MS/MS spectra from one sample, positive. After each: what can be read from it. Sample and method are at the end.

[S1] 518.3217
above 25% of base peak | 184.074 [C5H15NO4P+], 500.311 [C26H47NO6P+ loss of H2O], 518.324 [C26H49NO7P+ (precursor)]
5-25% | 250.125, 258.110 [C8H21NO6P+], 335.259 [C21H35O3+ loss of C5H14NO4P], 482.237, 483.238
below 5% | 185.079, 249.127 [C18H17O+], 268.136, 278.122, 372.197, 484.232
Which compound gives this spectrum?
Tentatively the lipid LPC 18:3 (C26H48NO7P, [M+H]+). Estimated probability 0.55. tR 11.6 min.

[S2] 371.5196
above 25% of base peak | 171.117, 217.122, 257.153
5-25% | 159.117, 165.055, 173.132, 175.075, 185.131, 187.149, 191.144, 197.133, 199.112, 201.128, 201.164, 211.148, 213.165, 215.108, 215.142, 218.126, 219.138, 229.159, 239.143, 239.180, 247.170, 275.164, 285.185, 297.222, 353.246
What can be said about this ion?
Fragments with one fitting formula: 171.117 C13H15+, 159.117 C12H15+. No formula scored well. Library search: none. tR 15.6 min.

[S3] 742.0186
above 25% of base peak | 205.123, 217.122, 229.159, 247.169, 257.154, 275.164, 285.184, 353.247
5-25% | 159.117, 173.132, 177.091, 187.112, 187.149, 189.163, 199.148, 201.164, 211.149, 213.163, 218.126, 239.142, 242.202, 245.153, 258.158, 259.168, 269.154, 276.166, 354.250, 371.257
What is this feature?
Fragments with one fitting formula: 173.132 C13H17+, 159.117 C12H15+. No formula scored well. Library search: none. tR 15.6 min.

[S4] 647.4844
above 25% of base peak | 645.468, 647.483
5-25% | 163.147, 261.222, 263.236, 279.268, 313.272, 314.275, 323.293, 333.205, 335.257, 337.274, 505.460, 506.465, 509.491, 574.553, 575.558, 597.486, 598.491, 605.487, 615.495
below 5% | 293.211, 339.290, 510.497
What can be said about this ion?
Formula candidates: C39H67O7+ (82% of fragment height). The first would be C39H66O7 as [M+H]+. If C39H67O7+: main product ions: 505.460 C33H61O3+, 339.290 C21H39O3+, 337.274 C21H37O3+, 335.257 C21H35O3+, 333.205 C20H29O4+, 323.293 C21H39O2+, 313.272 C19H37O3+, 293.211 C18H29O3+, 279.268 C19H35O+, 263.236 C18H31O+, 261.222 C18H29O+, 163.147 C12H19+. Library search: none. tR 19.5 min.

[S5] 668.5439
above 25% of base peak | 227.128 [C12H19O4+], 351.251 [C21H35O4+]
5-25% | 228.135, 277.215 [C18H29O2+], 311.295 [C20H39O2+], 337.274 [C21H37O3+], 339.290 [C21H39O3+], 340.291, 352.253, 437.362 [C27H49O4+], 509.381 [C30H53O6+ loss of C9H21NO], 524.505 [C33H66NO3+ loss of C6H8O4], 529.457, 561.520 [C37H69O3+ loss of C2H5NO4], 615.499 [C39H67O5+ loss of 2 H2O + NH3], 616.503, 627.471, 633.507 [C39H69O6+ loss of H2O + NH3], 634.513, 665.492
Annotation?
Tentative composition C39H74NO7+. Estimated probability 0.51. tR 19.1 min.

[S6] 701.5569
above 25% of base peak | 304.299 [C21H38N+], 334.310 [C22H40NO+], 542.527 [C37H68NO+ loss of C2H10NO5P], 559.505, 560.539 [C37H70NO2+ loss of C2H8NO4P], 561.541
5-25% | 280.261, 287.275 [C21H35+], 305.300, 335.309, 533.488, 543.530, 544.536, 557.486, 562.544, 563.505, 640.504 [C37H71NO5P+ loss of C2H7NO], 683.546 [C39H76N2O5P+ loss of H2O]
below 5% | 547.497, 548.512, 558.495, 650.512, 684.545
Annotation?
Tentatively the lipid PE-Cer 37:2;O2 (C39H77N2O6P, [M+H]+). Estimated probability 0.54. tR 17.9 min.

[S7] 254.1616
above 25% of base peak | 194.129 [C10H16N3O+ loss of CH4N2O], 195.113 [C10H15N2O2+ loss of CH5N3], 254.161 [C11H20N5O2+ (precursor)]
5-25% | 167.119 [C9H15N2O+ loss of C2H5N3O], 196.117, 209.138 [C10H17N4O+ loss of CH3NO], 220.108, 237.134 [C11H17N4O2+ loss of NH3]
below 5% | 166.134 [C9H16N3+ loss of C2H4N2O2], 168.122, 177.103 [C10H13N2O+ loss of CH7N3O], 180.052
What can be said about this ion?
[M+H]+ of C11H19N5O2; a weak lead is Verpacamide A, NC(N)=NCCCC1NC(=O)C2CCCN2C1=O or something close to it. Estimated probability 0.58. tR 0.8 min.
Possible structures for C11H19N5O2 [M+H]+ (probability): Verpacamide A, NC(N)=NCCCC1NC(=O)C2CCCN2C1=O 58%; none of these 42%

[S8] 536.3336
above 25% of base peak | 184.073 [C5H15NO4P+], 518.321 [C26H49NO7P+ loss of H2O], 536.333 [C26H51NO8P+ (precursor)]
5-25% | 250.127, 251.126 [C14H19O4+], 258.111, 278.122, 482.234, 500.247, 501.244, 519.261, 534.319
Identity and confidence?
Tentatively the lipid PC 18:1 (C26H50NO8P, [M+H]+). Estimated probability 0.57. tR 10.4 min.

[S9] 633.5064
above 25% of base peak | 269.284 [C18H37O+], 285.279 [C18H37O2+], 383.255, 593.489, 594.490, 615.496 [C39H67O5+ loss of H2O], 631.489
5-25% | 179.143 [C12H19O+], 211.242 [C15H31+], 227.236 [C15H31O+], 241.253 [C16H33O+], 270.286, 277.216 [C18H29O2+], 279.229, 286.284, 335.257 [C21H35O3+], 339.288 [C21H39O3+], 340.290, 351.252 [C21H35O4+], 365.242, 493.461 [C32H61O3+ loss of C7H8O3], 494.463, 495.513, 589.457, 595.484, 616.498, 630.476, 633.507 [C39H69O6+ (precursor)]
What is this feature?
Tentative composition C39H69O6+. The call may need more than this one scan. Estimated probability 0.60. tR 20.3 min.

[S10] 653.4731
above 25% of base peak | 653.474 [C34H70O9P+ (precursor)]
5-25% | 317.208, 337.275 [C21H37O3+], 341.304 [C21H41O3+], 373.234 [C16H38O7P+], 509.492 [C33H65O3+ loss of CH5O6P], 510.495, 535.505, 615.473
below 5% | 318.212, 353.267 [C21H37O4+], 616.473
Which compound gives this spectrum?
Tentative composition C34H70O9P+. Estimated probability 0.51. tR 19.7 min.

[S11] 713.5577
above 25% of base peak | 348.325 [C23H42NO+], 554.527 [C38H68NO+ loss of C2H10NO5P], 556.540, 572.537, 573.540, 574.551
5-25% | 207.211 [C15H27+], 285.257 [C21H33+], 287.271 [C16H35N2O2+], 302.285 [C21H36N+], 303.289, 304.299 [C21H38N+], 305.302, 349.330, 350.303 [C22H40NO2+], 555.531, 557.491, 557.546, 558.522 [C37H68NO2+ loss of C3H10NO4P], 560.538 [C37H70NO2+ loss of C3H8NO4P], 575.559, 576.532 [C37H70NO3+ loss of C3H8NO3P], 577.536, 586.514, 695.546 [C40H76N2O5P+ loss of H2O], 697.560
below 5% | 558.494, 652.508 [C38H71NO5P+ loss of C2H7NO]
Best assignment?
Ion formula C40H78N2O6P+; adduct and structure open. Estimated probability 0.95. tR 17.9 min.

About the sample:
Organism: Sorangium cellulosum
Mass spectrometer: maXis 4G
Extract: culture extract
Method: auto-MS2
Medium: A medium
Strain: So ceGT47
Data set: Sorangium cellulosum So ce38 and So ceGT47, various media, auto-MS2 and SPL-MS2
